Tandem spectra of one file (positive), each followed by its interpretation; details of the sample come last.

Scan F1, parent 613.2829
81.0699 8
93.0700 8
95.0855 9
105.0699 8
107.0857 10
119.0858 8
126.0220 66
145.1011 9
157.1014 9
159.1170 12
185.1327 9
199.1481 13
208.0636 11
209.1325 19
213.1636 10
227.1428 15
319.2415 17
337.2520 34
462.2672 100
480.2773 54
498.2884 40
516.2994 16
Composition C26H49N2O10S2+; not identified further. Likely class: Steroids and steroid derivatives. Confidence 0.97. Retention 342 s.
Peaks: 81.0699 C6H9+; 93.0700 C7H9+; 95.0855 C7H11+; 105.0699 C8H9+; 107.0857 C8H11+; 119.0858 C9H11+; 126.0220 C2H8NO3S+; 145.1011 C11H13+; 157.1014 C12H13+; 159.1170 C12H15+; 185.1327 C14H17+; 199.1481 C15H19+; 208.0636 C7H14NO4S+; 213.1636 C16H21+; 227.1428 C16H19O+; 516.2994 C26H46NO7S+

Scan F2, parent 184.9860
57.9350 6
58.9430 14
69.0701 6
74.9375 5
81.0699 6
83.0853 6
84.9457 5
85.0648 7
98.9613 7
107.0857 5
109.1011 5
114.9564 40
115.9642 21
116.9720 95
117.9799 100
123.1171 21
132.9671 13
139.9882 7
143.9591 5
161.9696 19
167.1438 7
Likely inorganic or metal-containing ion. Confidence 0.80. Retention 349 s.

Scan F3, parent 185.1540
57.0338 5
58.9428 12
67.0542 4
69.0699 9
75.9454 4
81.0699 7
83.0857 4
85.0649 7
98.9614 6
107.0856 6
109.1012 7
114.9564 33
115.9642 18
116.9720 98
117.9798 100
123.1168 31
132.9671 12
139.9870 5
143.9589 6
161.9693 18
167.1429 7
Ion C11H21O2+, likely [M+H]+ of C11H20O2; structure open. Some main peaks are unassigned, so the spectrum may be mixed. Retention 351 s.

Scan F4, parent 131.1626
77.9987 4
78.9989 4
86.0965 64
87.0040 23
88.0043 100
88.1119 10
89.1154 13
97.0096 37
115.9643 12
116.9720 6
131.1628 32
Composition C8H20N+; not identified further. What was isolated is the M+1 isotope of that ion. Retention 354 s.

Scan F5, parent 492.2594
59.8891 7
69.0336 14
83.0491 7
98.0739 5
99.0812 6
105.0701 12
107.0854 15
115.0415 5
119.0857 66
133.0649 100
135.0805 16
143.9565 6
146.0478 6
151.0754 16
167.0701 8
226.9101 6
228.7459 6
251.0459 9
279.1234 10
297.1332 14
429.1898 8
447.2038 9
Ranked ion formulas (unconfirmed): C26H38NO8+ (score 0.54, explains 75%). Under C26H38NO8+: main product ions: 429.1898 C24H29O7+, 297.1332 C15H21O6+, 279.1234 C15H19O5+, 167.0701 C9H11O3+, 151.0754 C9H11O2+, 135.0805 C9H11O+, 133.0649 C9H9O+, 119.0857 C9H11+, 107.0854 C8H11+, 105.0701 C8H9+, 99.0812 C6H11O+, 83.0491 C5H7O+, 69.0336 C4H5O+. Retention 356 s.

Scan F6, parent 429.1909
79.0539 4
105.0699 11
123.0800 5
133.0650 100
Best ion formula, uncertain: C24H29O7+. Confidence 0.83. Retention 358 s.
Peaks: 79.0539 C6H7+; 105.0699 C8H9+; 123.0800 C8H11O+; 133.0650 C9H9O+

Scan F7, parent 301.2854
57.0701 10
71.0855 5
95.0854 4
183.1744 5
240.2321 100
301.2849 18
Likely lauramidopropyl dimethylamine oxide, CCCCCCCCCCCC(=O)NCCC[N+](C)(C)[O-] or a close isomer (C17H36N2O2, [M+H]+). Likely class: Fatty Acyls. Confidence 0.77. Retention 364 s.
Candidates for C17H36N2O2 [M+H]+, with the chance of each: 77% lauramidopropyl dimethylamine oxide, CCCCCCCCCCCC(=O)NCCC[N+](C)(C)[O-]; 23% something else
Peaks: 57.0701 C4H9+; 71.0855 C5H11+; 95.0854 C7H11+; 183.1744 C12H23O+; 240.2321 C15H30NO+; 301.2849 C17H37N2O2+ precursor

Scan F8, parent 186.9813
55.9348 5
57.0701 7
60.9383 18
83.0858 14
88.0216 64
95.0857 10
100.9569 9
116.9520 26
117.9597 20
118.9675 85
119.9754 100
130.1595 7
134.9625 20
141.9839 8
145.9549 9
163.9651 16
Likely inorganic or metal-containing ion. Confidence 0.80. Retention 367 s.

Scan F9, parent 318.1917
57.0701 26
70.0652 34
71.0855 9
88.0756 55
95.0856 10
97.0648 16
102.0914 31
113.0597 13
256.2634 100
Best ion formula, uncertain: C15H28NO6+. The call may need more than this one scan. Confidence 0.76. Retention 369 s.
Peaks: 57.0701 C4H9+; 71.0855 C5H11+; 95.0856 C7H11+; 97.0648 C6H9O+; 113.0597 C6H9O2+

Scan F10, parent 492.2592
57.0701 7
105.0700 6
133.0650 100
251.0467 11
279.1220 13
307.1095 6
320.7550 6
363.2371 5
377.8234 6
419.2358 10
Best ion formula, uncertain: C26H38NO8+. Confidence 0.51. Retention 377 s.
Peaks: 57.0701 C4H9+; 105.0700 C8H9+; 133.0650 C9H9O+; 279.1220 C15H19O5+

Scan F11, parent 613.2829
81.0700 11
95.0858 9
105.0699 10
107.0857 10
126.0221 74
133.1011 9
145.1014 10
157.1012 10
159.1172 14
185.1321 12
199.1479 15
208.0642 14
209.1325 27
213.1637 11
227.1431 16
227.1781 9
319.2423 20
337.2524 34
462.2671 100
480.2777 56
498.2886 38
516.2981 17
Composition C26H49N2O10S2+; not identified further. Likely class: Steroids and steroid derivatives. Confidence 0.97. Retention 381 s.
Peaks: 81.0700 C6H9+; 95.0858 C7H11+; 105.0699 C8H9+; 107.0857 C8H11+; 126.0221 C2H8NO3S+; 133.1011 C10H13+; 145.1014 C11H13+; 157.1012 C12H13+; 159.1172 C12H15+; 185.1321 C14H17+; 199.1479 C15H19+; 208.0642 C7H14NO4S+; 213.1637 C16H21+; 227.1431 C16H19O+; 516.2981 C26H46NO7S+

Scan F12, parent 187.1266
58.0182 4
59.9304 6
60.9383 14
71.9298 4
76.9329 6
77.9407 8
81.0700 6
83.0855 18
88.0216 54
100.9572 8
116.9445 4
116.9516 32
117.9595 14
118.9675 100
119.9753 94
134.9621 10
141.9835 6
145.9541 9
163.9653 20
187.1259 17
Best ion formula, uncertain: C9H19N2S+. Some main peaks are unassigned, so the spectrum may be mixed. Retention 382 s.

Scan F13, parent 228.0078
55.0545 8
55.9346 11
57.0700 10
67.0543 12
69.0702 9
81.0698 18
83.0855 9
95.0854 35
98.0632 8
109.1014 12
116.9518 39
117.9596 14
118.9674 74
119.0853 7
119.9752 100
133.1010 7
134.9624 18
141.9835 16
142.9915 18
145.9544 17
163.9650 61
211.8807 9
Likely inorganic or metal-containing ion. Confidence 0.80. Retention 382 s.

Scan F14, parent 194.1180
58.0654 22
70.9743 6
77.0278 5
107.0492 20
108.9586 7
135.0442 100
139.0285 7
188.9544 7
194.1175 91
Tentatively (4-carboxyphenyl)methyl-trimethylazanium, C[N+](C)(C)Cc1ccc(C(=O)O)cc1 or a related isomer (C11H16NO2, [M]+). Confidence 0.52. Retention 383 s.
Candidates for C11H16NO2 [M]+, with the chance of each: 34% (4-carboxyphenyl)methyl-trimethylazanium, C[N+](C)(C)Cc1ccc(C(=O)O)cc1; 6% (3-carboxyphenyl)methyl-trimethylazanium, C[N+](C)(C)Cc1cccc(C(=O)O)c1; 60% something else
Peaks: 58.0654 C3H8N+; 107.0492 C7H7O+; 135.0442 C8H7O2+; 194.1175 C11H16NO2+ precursor

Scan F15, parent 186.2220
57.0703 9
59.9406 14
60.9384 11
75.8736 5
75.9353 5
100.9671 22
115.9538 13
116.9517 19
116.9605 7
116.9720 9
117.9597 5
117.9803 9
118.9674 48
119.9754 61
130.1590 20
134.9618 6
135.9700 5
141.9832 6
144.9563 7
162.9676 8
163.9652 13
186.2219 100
Composition C12H28N+; not identified further. Some main peaks are unassigned, so the spectrum may be mixed. Retention 383 s.

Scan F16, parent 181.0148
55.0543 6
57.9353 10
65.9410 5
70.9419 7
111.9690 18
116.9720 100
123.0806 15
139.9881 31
Likely inorganic or metal-containing ion. Confidence 0.80. Retention 385 s.

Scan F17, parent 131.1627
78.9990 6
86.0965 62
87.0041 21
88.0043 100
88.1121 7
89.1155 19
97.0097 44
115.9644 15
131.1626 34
Composition C8H20N+; not identified further. What was isolated is the M+1 isotope of that ion. Retention 385 s.

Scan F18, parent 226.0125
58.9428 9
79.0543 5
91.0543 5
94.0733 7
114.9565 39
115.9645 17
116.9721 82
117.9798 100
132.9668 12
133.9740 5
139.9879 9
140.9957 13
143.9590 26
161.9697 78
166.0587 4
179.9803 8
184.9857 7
Likely inorganic or metal-containing ion. Confidence 0.80. Retention 386 s.

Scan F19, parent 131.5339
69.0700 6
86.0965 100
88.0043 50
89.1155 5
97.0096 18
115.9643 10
Unassigned. Retention 387 s.

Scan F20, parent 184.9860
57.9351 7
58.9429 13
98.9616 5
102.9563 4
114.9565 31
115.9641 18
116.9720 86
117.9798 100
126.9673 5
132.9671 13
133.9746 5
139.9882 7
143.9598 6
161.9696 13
Likely inorganic or metal-containing ion. Confidence 0.80. Retention 387 s.

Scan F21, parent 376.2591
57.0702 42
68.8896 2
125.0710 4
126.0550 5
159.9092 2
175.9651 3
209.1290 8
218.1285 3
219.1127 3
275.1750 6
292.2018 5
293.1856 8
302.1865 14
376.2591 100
Likely CC(C)(C)C(=O)Nc1cc(NC(=O)C(C)(C)C)cc(NC(=O)C(C)(C)C)c1 (C21H33N3O3, [M+H]+). Likely class: Benzene and substituted derivatives. Confidence 0.74. Retention 390 s.
Candidates for C21H33N3O3 [M+H]+, with the chance of each: 74% CC(C)(C)C(=O)Nc1cc(NC(=O)C(C)(C)C)cc(NC(=O)C(C)(C)C)c1; 26% something else
Peaks: 57.0702 C4H9+; 125.0710 C6H9N2O+; 126.0550 C6H8NO2+; 209.1290 C11H17N2O2+; 218.1285 C12H16N3O+; 219.1127 C12H15N2O2+; 275.1750 C16H23N2O2+; 292.2018 C16H26N3O2+; 293.1856 C16H25N2O3+; 302.1865 C17H24N3O2+; 376.2591 C21H34N3O3+ precursor

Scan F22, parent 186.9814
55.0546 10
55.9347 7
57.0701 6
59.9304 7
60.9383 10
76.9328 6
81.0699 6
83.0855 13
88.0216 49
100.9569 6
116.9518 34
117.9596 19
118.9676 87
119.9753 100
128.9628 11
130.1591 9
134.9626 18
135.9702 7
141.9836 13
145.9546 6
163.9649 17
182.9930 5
Likely inorganic or metal-containing ion. Confidence 0.80. Retention 395 s.

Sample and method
MS platform: Q Exactive
Run details: run type: blank
Project: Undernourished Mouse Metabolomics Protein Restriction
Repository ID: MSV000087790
